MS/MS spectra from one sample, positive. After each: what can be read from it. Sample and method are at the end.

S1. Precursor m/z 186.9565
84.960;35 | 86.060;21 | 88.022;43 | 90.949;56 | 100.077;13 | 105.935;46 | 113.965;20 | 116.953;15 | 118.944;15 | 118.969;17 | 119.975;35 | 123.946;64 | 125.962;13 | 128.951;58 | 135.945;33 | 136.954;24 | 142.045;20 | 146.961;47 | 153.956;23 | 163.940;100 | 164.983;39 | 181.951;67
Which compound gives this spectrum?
Reads as inorganic or metal-containing ion. Elutes at 0.6 min.

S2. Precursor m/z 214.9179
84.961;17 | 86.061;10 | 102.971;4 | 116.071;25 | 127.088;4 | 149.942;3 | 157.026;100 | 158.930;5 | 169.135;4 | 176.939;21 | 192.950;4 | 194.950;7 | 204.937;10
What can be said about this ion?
Reads as inorganic or metal-containing ion. A better scan would help confirm this. Elutes at 0.6 min.

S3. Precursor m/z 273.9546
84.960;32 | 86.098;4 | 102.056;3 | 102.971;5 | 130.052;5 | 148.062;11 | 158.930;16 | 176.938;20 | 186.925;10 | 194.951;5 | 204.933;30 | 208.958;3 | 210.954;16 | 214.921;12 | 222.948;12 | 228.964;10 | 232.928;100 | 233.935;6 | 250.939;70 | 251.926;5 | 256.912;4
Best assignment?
Reads as inorganic or metal-containing ion. Elutes at 0.7 min.

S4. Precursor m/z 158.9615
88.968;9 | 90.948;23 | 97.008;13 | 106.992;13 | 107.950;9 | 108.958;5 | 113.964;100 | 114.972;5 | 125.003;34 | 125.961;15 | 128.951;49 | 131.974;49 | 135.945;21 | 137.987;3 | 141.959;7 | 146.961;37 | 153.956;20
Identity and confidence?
Reads as inorganic or metal-containing ion. Elutes at 0.7 min.

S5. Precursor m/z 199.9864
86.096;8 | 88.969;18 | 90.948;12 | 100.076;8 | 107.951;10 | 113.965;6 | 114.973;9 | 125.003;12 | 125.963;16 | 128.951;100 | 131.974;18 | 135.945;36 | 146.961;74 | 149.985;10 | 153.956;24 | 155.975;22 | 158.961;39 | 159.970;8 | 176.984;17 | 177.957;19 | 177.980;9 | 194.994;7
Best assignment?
Reads as inorganic or metal-containing ion. Elutes at 0.7 min.

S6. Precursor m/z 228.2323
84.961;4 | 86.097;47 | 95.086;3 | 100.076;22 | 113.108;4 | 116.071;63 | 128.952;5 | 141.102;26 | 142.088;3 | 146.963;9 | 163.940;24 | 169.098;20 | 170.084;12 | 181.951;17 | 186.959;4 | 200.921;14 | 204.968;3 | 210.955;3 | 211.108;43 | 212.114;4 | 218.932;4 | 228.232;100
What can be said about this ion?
Tentative composition C14H30NO+. A better scan would help confirm this. Much of the strong signal is not assigned to this ion. Elutes at 0.7 min.

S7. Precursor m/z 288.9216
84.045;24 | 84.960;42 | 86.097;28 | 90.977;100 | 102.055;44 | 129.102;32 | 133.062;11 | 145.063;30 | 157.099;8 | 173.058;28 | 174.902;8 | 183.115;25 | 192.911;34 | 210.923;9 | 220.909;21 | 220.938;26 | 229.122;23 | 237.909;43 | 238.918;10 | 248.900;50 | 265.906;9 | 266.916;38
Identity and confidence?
Reads as inorganic or metal-containing ion. A better scan would help confirm this. Elutes at 0.7 min.

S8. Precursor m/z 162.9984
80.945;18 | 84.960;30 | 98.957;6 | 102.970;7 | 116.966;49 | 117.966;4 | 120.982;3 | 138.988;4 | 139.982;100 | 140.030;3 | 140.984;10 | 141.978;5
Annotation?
Reads as inorganic or metal-containing ion. Elutes at 0.9 min.

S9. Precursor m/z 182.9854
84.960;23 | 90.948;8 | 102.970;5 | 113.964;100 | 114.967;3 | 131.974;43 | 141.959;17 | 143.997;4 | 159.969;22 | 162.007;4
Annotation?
Reads as inorganic or metal-containing ion. Elutes at 0.9 min.

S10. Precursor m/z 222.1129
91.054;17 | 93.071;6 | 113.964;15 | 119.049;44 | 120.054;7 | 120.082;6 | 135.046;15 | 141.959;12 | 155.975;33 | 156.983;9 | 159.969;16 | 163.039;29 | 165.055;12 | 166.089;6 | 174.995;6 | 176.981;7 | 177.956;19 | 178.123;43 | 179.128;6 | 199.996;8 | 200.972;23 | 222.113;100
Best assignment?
Composition C12H16NO3+; not identified further. Elutes at 0.9 min.

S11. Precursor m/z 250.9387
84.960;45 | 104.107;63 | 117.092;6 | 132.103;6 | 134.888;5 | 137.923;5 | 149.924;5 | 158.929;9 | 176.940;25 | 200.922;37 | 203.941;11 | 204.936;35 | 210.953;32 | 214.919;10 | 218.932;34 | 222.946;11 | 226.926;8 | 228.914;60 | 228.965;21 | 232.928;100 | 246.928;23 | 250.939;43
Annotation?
Reads as inorganic or metal-containing ion. Elutes at 0.9 min.

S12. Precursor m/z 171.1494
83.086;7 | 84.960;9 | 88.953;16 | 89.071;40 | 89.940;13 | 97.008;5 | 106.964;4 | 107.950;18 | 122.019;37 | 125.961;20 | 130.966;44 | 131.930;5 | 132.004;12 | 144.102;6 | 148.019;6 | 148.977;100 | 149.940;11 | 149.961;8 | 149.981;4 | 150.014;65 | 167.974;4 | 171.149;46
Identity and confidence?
Tentative composition C9H19N2O+. A better scan would help confirm this. Much of the strong signal is not assigned to this ion. Elutes at 0.9 min.

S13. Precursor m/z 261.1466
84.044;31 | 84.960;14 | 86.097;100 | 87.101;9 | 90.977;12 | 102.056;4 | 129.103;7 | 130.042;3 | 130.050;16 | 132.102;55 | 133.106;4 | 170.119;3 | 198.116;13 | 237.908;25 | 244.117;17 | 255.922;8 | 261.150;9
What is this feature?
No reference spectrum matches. No confident formula. By mass alone: 129.103 C6H13N2O+, 86.097 C5H12N+, 84.044 C4H6NO+. Often a marker: 86.097 (leucine or isoleucine immonium), 84.044 (glutamate or glutamine fragment); isomers are possible. Elutes at 1.0 min.

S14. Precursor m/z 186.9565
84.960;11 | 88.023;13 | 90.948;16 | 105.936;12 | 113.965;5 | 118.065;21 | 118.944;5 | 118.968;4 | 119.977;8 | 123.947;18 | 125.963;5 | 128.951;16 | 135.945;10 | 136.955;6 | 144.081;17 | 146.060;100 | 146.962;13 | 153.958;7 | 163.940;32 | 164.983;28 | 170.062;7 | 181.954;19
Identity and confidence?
Reads as iron adduct ion (FeC4H5NO4+). Elutes at 1.0 min.

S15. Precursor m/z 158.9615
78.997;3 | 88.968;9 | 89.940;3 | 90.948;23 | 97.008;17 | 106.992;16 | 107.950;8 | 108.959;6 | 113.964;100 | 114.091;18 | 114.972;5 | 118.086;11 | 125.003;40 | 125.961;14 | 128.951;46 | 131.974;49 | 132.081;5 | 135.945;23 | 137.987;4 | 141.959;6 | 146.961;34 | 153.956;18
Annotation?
Reads as inorganic or metal-containing ion. Elutes at 1.0 min.

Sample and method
Organism: Zea mays with Bacillus subtilis
Instrument: Q-Exactive
Preparation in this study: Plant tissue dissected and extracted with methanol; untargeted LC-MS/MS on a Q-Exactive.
Material: corn plant tissue
Extract: methanol
Treatment: Bacillus subtilis inoculation
Title: Corn-Bacillus Interaction V
Keywords: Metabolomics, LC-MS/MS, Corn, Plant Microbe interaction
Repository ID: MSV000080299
